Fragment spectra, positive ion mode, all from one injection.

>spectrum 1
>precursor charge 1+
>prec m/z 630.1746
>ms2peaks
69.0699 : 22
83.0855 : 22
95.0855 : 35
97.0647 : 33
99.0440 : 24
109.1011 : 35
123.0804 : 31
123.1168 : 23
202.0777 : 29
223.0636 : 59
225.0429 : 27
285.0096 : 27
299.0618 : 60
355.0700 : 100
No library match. No confident formula. Low-mass fragments fit 123.1168 C9H15+, 109.1011 C8H13+, 99.0440 C5H7O2+, 97.0647 C6H9O+, 95.0855 C7H11+, 83.0855 C6H11+, 69.0699 C5H9+. RT = 652 s

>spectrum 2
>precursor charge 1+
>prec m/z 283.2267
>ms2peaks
55.0179 : 18 C3H3O+
67.0542 : 17 C5H7+
81.0699 : 26 C6H9+
95.0855 : 28 C7H11+
97.1011 : 23 C7H13+
107.0855 : 19 C8H11+
109.1011 : 30 C8H13+
121.1011 : 26
123.1168 : 16 C9H15+
125.0960 : 100 C8H13O+
135.1168 : 21 C10H15+
205.1951 : 20 C15H25+ (loss of C2H6O3)
233.1899 : 19 C16H25O+ (loss of CH6O2)
251.2005 : 65 C16H27O2+ (loss of CH4O)
A weak lead: FA 16:2;O methyl ester, C17H30O3, [M+H]+. RT = 631 s

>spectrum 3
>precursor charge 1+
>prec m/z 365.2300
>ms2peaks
69.0699 : 57 C5H9+
81.0699 : 46 C6H9+
83.0855 : 45 C6H11+
95.0855 : 81 C7H11+
97.1011 : 31 C7H13+
107.0855 : 40 C8H11+
109.1011 : 100 C8H13+
121.1011 : 55
123.0804 : 75
123.1168 : 55 C9H15+
135.1168 : 37 C10H15+
137.1325 : 36 C10H17+
149.1325 : 34 C11H17+
365.2303 : 74 precursor
Ion formula probably C19H34NaO5+. RT = 626 s

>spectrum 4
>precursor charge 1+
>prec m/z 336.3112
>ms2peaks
57.0699 : 39 C4H9+
69.0699 : 40 C5H9+
71.0855 : 36 C5H11+
81.0699 : 50 C6H9+
83.0855 : 40 C6H11+
85.1012 : 26 C6H13+
89.0597 : 100
95.0855 : 53 C7H11+
97.1011 : 40 C7H13+
109.1011 : 34 C8H13+
151.0965 : 63 C6H15O4+
202.0777 : 38
301.2890 : 31
319.2997 : 56
Likely Triethylene Glycol Monododecyl Ether, CCCCCCCCCCCCOCCOCCOCCO or a close isomer (C18H38O4, [M+NH4]+). RT = 643 s.
Candidates for C18H38O4 [M+NH4]+, with the chance of each: Triethylene Glycol Monododecyl Ether, CCCCCCCCCCCCOCCOCCOCCO, p=0.75 | 2-[2-[2-(3-methylundecoxy)ethoxy]ethoxy]ethanol, CCCCCCCCC(C)CCOCCOCCOCCO, p=0.03 | other, p=0.22

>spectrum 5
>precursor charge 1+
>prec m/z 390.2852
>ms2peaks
83.0855 : 43 C6H11+
97.1011 : 31 C7H13+
111.0804 : 35 C7H11O+
121.1011 : 20
125.0961 : 57 C8H13O+
139.0753 : 24 C8H11O2+
139.1117 : 30 C9H15O+
153.0910 : 20 C9H13O2+
189.1121 : 90 C9H17O4+
202.0777 : 24
203.1278 : 100 C10H19O4+
217.1434 : 41 C11H21O4+
231.1590 : 37 C12H23O4+
359.2428 : 23 C19H35O6+ (loss of CH5N)
C20H40NO6+; most likely C20H36O6 as [M+NH4]+. No structure assigned. RT = 627 s

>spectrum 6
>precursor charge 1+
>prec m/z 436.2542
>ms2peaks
55.0542 : 27 C4H7+
69.0699 : 33 C5H9+
95.0855 : 45 C7H11+
97.0647 : 100 C6H9O+
99.0440 : 95 C5H7O2+
101.0597 : 49 C5H9O2+
109.0647 : 33 C7H9O+
109.1011 : 43 C8H13+
111.0804 : 34 C7H11O+
113.0597 : 61 C6H9O2+
115.0753 : 28 C6H11O2+
121.1012 : 30
123.0804 : 68
202.0777 : 65
C20H38NO9+; most likely C20H34O9 as [M+NH4]+. No structure assigned. RT = 652 s

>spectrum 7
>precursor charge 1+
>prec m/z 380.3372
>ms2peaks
57.0699 : 24 C4H9+
69.0699 : 3
71.0855 : 23 C5H11+
73.0648 : 3
85.1012 : 16 C6H13+
89.0597 : 100
107.0702 : 6 C4H11O3+
130.0862 : 5
133.0859 : 37
151.0965 : 5 C6H15O4+
177.1121 : 8
195.1227 : 35 C8H19O5+
202.0777 : 17
363.3106 : 39 C20H43O5+ (loss of NH3)
Tentatively 3,6,9,12-Tetraoxatetracosan-1-ol, CCCCCCCCCCCCOCCOCCOCCOCCO or a related isomer (C20H42O5, [M+NH4]+). Class: Organooxygen compounds. RT = 642 s.
Candidates for C20H42O5 [M+NH4]+, with the chance of each: 3,6,9,12-Tetraoxatetracosan-1-ol, CCCCCCCCCCCCOCCOCCOCCOCCO, p=0.68 | 2-[2-[2-[2-(3-methylundecoxy)ethoxy]ethoxy]ethoxy]ethanol, CCCCCCCCC(C)CCOCCOCCOCCOCCO, p=0.06 | other, p=0.26

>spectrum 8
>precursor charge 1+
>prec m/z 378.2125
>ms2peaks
59.0492 : 35 C3H7O+
69.0699 : 35 C5H9+
85.0648 : 32 C5H9O+
95.0855 : 43 C7H11+
97.0647 : 100 C6H9O+
99.0440 : 97 C5H7O2+
99.0804 : 33 C6H11O+
101.0597 : 47 C5H9O2+
109.1011 : 42 C8H13+
111.0804 : 35 C7H11O+
113.0596 : 47 C6H9O2+
115.0753 : 44 C6H11O2+
123.0804 : 52
202.0777 : 64
C17H32NO8+; most likely C17H28O8 as [M+NH4]+. No structure assigned. RT = 649 s.
Candidates for C17H28O8 [M+NH4]+, with the chance of each: C(OCC(COCC1CO1)(COCC1CO1)COCC1CO1)C1CO1, p=0.13 | other, p=0.87

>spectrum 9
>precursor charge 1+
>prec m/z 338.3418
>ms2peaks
57.0699 : 32 C4H9+
69.0699 : 50 C5H9+
71.0855 : 27 C5H11+
81.0699 : 30 C6H9+
83.0855 : 64 C6H11+
95.0855 : 36 C7H11+
97.1012 : 52 C7H13+
109.1011 : 29 C8H13+
111.1168 : 27 C8H15+
135.1168 : 26 C10H15+
202.0777 : 22
303.3047 : 26 C22H39+ (loss of H2O + NH3)
321.3154 : 35 C22H41O+ (loss of NH3)
338.3419 : 100 precursor
C22H44NO+; most likely C22H43NO as [M+H]+. No structure assigned. Class: Fatty Acyls. RT = 649 s

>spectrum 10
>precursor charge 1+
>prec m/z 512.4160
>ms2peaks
57.0699 : 24 C4H9+
71.0855 : 25 C5H11+
73.0648 : 7 C4H9O+
85.1011 : 21 C6H13+
87.0440 : 4 C4H7O2+
89.0596 : 100 C4H9O2+
117.0909 : 5 C6H13O2+
133.0858 : 54 C6H13O3+
177.1121 : 18 C8H17O4+
202.0777 : 9
257.2473 : 6 C16H33O2+
301.2737 : 4
327.2014 : 8 C14H31O8+
495.3891 : 18 C26H55O8+ (loss of NH3)
Tentatively Dodecylheptaglycol, CCCCCCCCCCCCOCCOCCOCCOCCOCCOCCOCCO or a related isomer (C26H54O8, [M+NH4]+). Class: Organooxygen compounds. RT = 638 s.
Candidates for C26H54O8 [M+NH4]+, with the chance of each: Dodecylheptaglycol, CCCCCCCCCCCCOCCOCCOCCOCCOCCOCCOCCO, p=0.43 | other, p=0.57

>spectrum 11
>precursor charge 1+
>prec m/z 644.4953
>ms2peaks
71.0855 : 21 C5H11+
83.0855 : 9 C6H11+
85.1011 : 17 C6H13+
87.0440 : 9 C4H7O2+
89.0597 : 100 C4H9O2+
95.0855 : 10 C7H11+
97.0648 : 11 C6H9O+
99.0440 : 9 C5H7O2+
109.1011 : 11 C8H13+
123.0804 : 11
133.0859 : 54 C6H13O3+
177.1121 : 19 C8H17O4+
202.0777 : 19
627.4685 : 9 C32H67O11+ (loss of NH3)
Tentatively CCCCCCCCCCCCOCCOCCOCCOCCOCCOCCOCCOCCOCCOCCO or a related isomer (C32H66O11, [M+NH4]+). Class: Organooxygen compounds. RT = 634 s.
Candidates for C32H66O11 [M+NH4]+, with the chance of each: CCCCCCCCCCCCOCCOCCOCCOCCOCCOCCOCCOCCOCCOCCO, p=0.69 | other, p=0.31

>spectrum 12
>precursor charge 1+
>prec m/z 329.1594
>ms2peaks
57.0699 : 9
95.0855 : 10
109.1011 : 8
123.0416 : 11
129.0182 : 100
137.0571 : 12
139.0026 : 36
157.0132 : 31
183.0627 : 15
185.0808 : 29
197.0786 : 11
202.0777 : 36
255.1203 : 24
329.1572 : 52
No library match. Candidate ion formulas, none certain: C16H25O7+ (score 0.20, explains 65%). Low-mass fragments fit 157.0132 C6H5O5+, 129.0182 C5H5O4+, 109.1011 C8H13+, 95.0855 C7H11+, 57.0699 C4H9+. RT = 634 s

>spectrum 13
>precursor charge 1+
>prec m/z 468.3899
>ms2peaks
57.0699 : 27 C4H9+
71.0855 : 27 C5H11+
73.0648 : 5 C4H9O+
85.1012 : 18 C6H13+
89.0597 : 100
97.1011 : 4
99.1168 : 3
130.0863 : 5
133.0859 : 51
177.1122 : 17
202.0777 : 13
257.2475 : 8 C16H33O2+
283.1752 : 11 C12H27O7+
451.3630 : 20 C24H51O7+ (loss of NH3)
Tentatively Hexaethylene glycol monododecyl ether, CCCCCCCCCCCCOCCOCCOCCOCCOCCOCCO or a related isomer (C24H50O7, [M+NH4]+). RT = 639 s.
Candidates for C24H50O7 [M+NH4]+, with the chance of each: Hexaethylene glycol monododecyl ether, CCCCCCCCCCCCOCCOCCOCCOCCOCCOCCO, p=0.57 | other, p=0.43

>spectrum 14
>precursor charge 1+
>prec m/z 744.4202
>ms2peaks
83.0855 : 11 C6H11+
95.0855 : 10 C7H11+
97.1011 : 18 C7H13+
109.1011 : 9 C8H13+
125.0960 : 31 C8H13O+
171.1015 : 22 C9H15O3+
189.1121 : 32 C9H17O4+
202.0777 : 17
227.1278 : 100 C12H19O4+
245.1383 : 82 C12H21O5+
313.2738 : 80 C19H37O3+
453.1426 : 6
483.3681 : 74 C28H51O6+
539.2888 : 7 C25H47O10S+
A weak lead: SQDG 25:1;O2, C34H62O14S, [M+NH4]+. RT = 631 s

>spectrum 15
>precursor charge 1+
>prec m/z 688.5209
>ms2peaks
85.1012 : 19 C6H13+
87.0440 : 10 C4H7O2+
89.0597 : 100 C4H9O2+
95.0854 : 8 C7H11+
97.0647 : 13 C6H9O+
97.1011 : 8 C7H13+
109.1011 : 9 C8H13+
117.0910 : 9 C6H13O2+
123.0804 : 9
133.0859 : 61 C6H13O3+
177.1121 : 20 C8H17O4+
202.0777 : 20
284.2948 : 8 C18H38NO+
688.5236 : 8 precursor
Tentatively CCCCCCCCCCCCOCCOCCOCCOCCOCCOCCOCCOCCOCCOCCOCCO or a related isomer (C34H70O12, [M+NH4]+). Class: Organooxygen compounds. RT = 632 s.
Candidates for C34H70O12 [M+NH4]+, with the chance of each: CCCCCCCCCCCCOCCOCCOCCOCCOCCOCCOCCOCCOCCOCCOCCO, p=0.42 | other, p=0.58

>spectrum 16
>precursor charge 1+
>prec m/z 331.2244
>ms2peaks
69.0699 : 12 C5H9+
95.0855 : 15 C7H11+
97.0648 : 14 C6H9O+
107.0855 : 11 C8H11+
109.0648 : 15 C7H9O+
109.1011 : 25 C8H13+
113.0597 : 17 C6H9O2+
121.1012 : 16
123.0804 : 14
123.1168 : 14 C9H15+
149.1325 : 16 C11H17+
169.0859 : 20 C9H13O3+
202.0777 : 19
331.2247 : 100 precursor
Ion formula probably C19H32NaO3+. Another ion of the same compound would help confirm this. RT = 651 s

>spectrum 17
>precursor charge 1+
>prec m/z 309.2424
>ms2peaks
71.0855 : 90 C5H11+
81.0699 : 32 C6H9+
93.0699 : 31 C7H9+
95.0855 : 31 C7H11+
99.0804 : 100 C6H11O+
107.0855 : 25 C8H11+
109.1011 : 32 C8H13+
121.1011 : 22
135.1168 : 27 C10H15+
151.1117 : 43 C10H15O+
161.1325 : 25 C12H17+
179.1430 : 36 C12H19O+
202.0777 : 23
277.2162 : 81 C18H29O2+ (loss of CH4O)
A weak lead: FA 18:3;O methyl ester, C19H32O3, [M+H]+. RT = 647 s

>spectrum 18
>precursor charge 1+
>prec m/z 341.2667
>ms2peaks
55.0542 : 15 C4H7+
57.0699 : 48 C4H9+
69.0699 : 65 C5H9+
71.0855 : 43 C5H11+
81.0699 : 13 C6H9+
83.0855 : 59 C6H11+
85.1012 : 27 C6H13+
95.0855 : 16 C7H11+
97.1011 : 61 C7H13+
109.1011 : 14 C8H13+
111.1168 : 51 C8H15+
125.1324 : 17 C9H17+
291.2318 : 40
341.2662 : 100 precursor
Tentatively Triethylene Glycol Monododecyl Ether, CCCCCCCCCCCCOCCOCCOCCO or a related isomer (C18H38O4, [M+Na]+). Class: Organooxygen compounds. Another ion of the same compound would help confirm this. RT = 644 s

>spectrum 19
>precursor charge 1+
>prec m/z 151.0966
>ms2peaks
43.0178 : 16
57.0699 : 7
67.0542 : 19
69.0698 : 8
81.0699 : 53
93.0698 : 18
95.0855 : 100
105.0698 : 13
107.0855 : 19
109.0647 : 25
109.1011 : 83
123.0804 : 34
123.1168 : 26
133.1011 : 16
Composition C6H15O4+; not identified further. Possibly formed in the source. Much of the strong signal is not assigned to this ion. RT = 644 s

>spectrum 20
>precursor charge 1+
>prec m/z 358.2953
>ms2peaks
69.0699 : 56 C5H9+
83.0855 : 54 C6H11+
90.0549 : 72
95.0855 : 79 C7H11+
97.0648 : 86 C6H9O+
99.0440 : 58 C5H7O2+
109.1011 : 96 C8H13+
111.0440 : 53 C6H7O2+
111.0804 : 61 C7H11O+
113.0597 : 86 C6H9O2+
121.1011 : 56
123.0804 : 72
202.0777 : 100
291.2319 : 52 C19H31O2+ (loss of CH9NO2)
Composition C20H40NO4+; not identified further. RT = 647 s

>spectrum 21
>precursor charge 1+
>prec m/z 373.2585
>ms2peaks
69.0699 : 34 C5H9+
81.0699 : 31 C6H9+
83.0855 : 88 C6H11+
95.0855 : 36 C7H11+
109.1011 : 28 C8H13+
111.0804 : 63 C7H11O+
121.1011 : 26
135.1168 : 39 C10H15+
139.0753 : 39 C8H11O2+
153.1273 : 25 C10H17O+
157.0859 : 31 C8H13O3+
189.1121 : 100 C9H17O4+
202.0777 : 37
291.2318 : 29 C19H31O2+ (loss of CH6O4)
C20H37O6+; most likely C20H36O6 as [M+H]+. No structure assigned. RT = 628 s

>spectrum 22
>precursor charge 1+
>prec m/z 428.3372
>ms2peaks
69.0699 : 57 C5H9+
73.0468 : 39
81.0699 : 61 C6H9+
83.0855 : 66 C6H11+
95.0855 : 85 C7H11+
97.0648 : 41 C6H9O+
97.1012 : 58 C7H13+
109.1011 : 76 C8H13+
121.1012 : 39
123.1168 : 55 C9H15+
202.0777 : 70
319.2996 : 93 C22H39O+
336.3262 : 74 C22H42NO+ (loss of C2H4O4)
359.0286 : 100
Ion formula probably C24H46NO5+. RT = 643 s

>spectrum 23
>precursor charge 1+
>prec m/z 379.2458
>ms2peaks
69.0699 : 38 C5H9+
81.0699 : 23 C6H9+
83.0855 : 29 C6H11+
95.0855 : 43 C7H11+
107.0855 : 25 C8H11+
109.1011 : 88 C8H13+
121.1011 : 33
123.0804 : 27
123.1168 : 39 C9H15+
135.1168 : 19 C10H15+
137.0961 : 24 C9H13O+
149.1325 : 20 C11H17+
202.0777 : 21
379.2458 : 100 precursor
Ion formula probably C20H36NaO5+. Another ion of the same compound would help confirm this. RT = 627 s

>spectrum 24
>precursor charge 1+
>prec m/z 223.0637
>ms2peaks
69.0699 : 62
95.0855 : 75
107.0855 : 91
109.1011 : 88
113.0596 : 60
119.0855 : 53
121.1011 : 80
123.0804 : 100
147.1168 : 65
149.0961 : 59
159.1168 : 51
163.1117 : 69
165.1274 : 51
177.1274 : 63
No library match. No confident formula. Low-mass fragments fit 119.0855 C9H11+, 113.0596 C6H9O2+, 107.0855 C8H11+, 95.0855 C7H11+, 69.0699 C5H9+. RT = 629 s

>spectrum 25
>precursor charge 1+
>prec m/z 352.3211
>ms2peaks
57.0699 : 21 C4H9+
67.0542 : 39 C5H7+
69.0699 : 17 C5H9+
71.0855 : 18 C5H11+
81.0699 : 79 C6H9+
83.0855 : 17 C6H11+
95.0855 : 84 C7H11+
109.1011 : 54 C8H13+
123.1168 : 38 C9H15+
137.1325 : 19 C10H17+
141.1274 : 17 C9H17O+
202.0777 : 18
335.2946 : 100 C22H39O2+ (loss of NH3)
352.3211 : 24 precursor
A weak lead: FA 22:3, C22H38O2, [M+NH4]+. RT = 650 s

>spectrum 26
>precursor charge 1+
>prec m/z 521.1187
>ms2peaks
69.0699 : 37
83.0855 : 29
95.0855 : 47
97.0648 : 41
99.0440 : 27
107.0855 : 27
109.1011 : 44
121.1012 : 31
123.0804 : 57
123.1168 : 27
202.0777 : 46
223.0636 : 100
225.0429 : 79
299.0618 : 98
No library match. No confident formula. Low-mass fragments fit 123.1168 C9H15+, 109.1011 C8H13+, 107.0855 C8H11+, 99.0440 C5H7O2+, 97.0648 C6H9O+, 95.0855 C7H11+, 83.0855 C6H11+, 69.0699 C5H9+. RT = 629 s

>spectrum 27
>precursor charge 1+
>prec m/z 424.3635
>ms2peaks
57.0699 : 24 C4H9+
71.0855 : 26 C5H11+
73.0648 : 4
85.1012 : 19 C6H13+
89.0597 : 100
97.1011 : 3
130.0862 : 4
133.0859 : 46
151.0965 : 5 C6H15O4+
177.1121 : 11
202.0777 : 10
239.1489 : 20 C10H23O6+
257.2475 : 5
407.3368 : 29 C22H47O6+ (loss of NH3)
Likely Laureth-5, CCCCCCCCCCCCOCCOCCOCCOCCOCCO or a close isomer (C22H46O6, [M+NH4]+). Class: Organooxygen compounds. RT = 641 s.
Candidates for C22H46O6 [M+NH4]+, with the chance of each: Laureth-5, CCCCCCCCCCCCOCCOCCOCCOCCOCCO, p=0.80 | other, p=0.20

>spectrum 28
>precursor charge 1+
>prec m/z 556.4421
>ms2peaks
71.0855 : 26 C5H11+
73.0648 : 7 C4H9O+
85.1012 : 18 C6H13+
87.0440 : 5 C4H7O2+
89.0597 : 100 C4H9O2+
97.1011 : 5 C7H13+
117.0909 : 6 C6H13O2+
133.0859 : 53 C6H13O3+
177.1121 : 17 C8H17O4+
202.0777 : 12
257.2474 : 6 C16H33O2+
301.2737 : 4 C18H37O3+
371.2276 : 5 C16H35O9+
539.4152 : 11 C28H59O9+ (loss of NH3)
Tentatively Octaethylene glycol monododecyl ether, CCCCCCCCCCCCOCCOCCOCCOCCOCCOCCOCCOCCO or a related isomer (C28H58O9, [M+NH4]+). Class: Organooxygen compounds. RT = 637 s.
Candidates for C28H58O9 [M+NH4]+, with the chance of each: Octaethylene glycol monododecyl ether, CCCCCCCCCCCCOCCOCCOCCOCCOCCOCCOCCOCCO, p=0.56 | other, p=0.44

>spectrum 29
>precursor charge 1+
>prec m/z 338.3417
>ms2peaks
57.0699 : 33 C4H9+
69.0699 : 47 C5H9+
71.0855 : 27 C5H11+
81.0699 : 33 C6H9+
83.0855 : 61 C6H11+
95.0855 : 39 C7H11+
97.1011 : 61 C7H13+
109.1011 : 34 C8H13+
111.1168 : 25 C8H15+
135.1168 : 23 C10H15+
202.0777 : 26
303.3047 : 25 C22H39+ (loss of H2O + NH3)
321.3152 : 28 C22H41O+ (loss of NH3)
338.3418 : 100 precursor
C22H44NO+; most likely C22H43NO as [M+H]+. No structure assigned. Class: Fatty Acyls. RT = 626 s

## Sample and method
Source given for the study: environmental samples
Study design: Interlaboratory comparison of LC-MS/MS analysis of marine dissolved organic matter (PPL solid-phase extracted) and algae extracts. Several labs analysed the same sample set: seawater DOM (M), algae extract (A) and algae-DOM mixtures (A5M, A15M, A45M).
Material: algae extract 15% in marine DOM
Extract: PPL solid-phase extraction
Method: laboratory 19
Study: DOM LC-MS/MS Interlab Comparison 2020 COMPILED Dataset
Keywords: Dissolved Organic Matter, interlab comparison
